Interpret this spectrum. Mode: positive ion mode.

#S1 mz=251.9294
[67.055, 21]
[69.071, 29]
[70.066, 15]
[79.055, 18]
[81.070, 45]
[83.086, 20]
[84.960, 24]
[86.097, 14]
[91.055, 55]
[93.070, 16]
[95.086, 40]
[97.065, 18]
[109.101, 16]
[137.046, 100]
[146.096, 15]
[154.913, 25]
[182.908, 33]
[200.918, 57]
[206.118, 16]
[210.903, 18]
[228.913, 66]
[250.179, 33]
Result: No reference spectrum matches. No confident formula. Retention 124 s.

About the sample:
Species: Mus musculus
MS platform: Q Exactive
Study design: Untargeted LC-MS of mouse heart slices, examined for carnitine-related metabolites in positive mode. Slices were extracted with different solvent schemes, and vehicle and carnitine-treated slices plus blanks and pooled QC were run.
Method: C8 column, positive mode, Q Exactive
Material: heart slices
Latitude and longitude as deposited: 35.19 N, 97.44 W
Extract: methanol-water (1:1)
Title: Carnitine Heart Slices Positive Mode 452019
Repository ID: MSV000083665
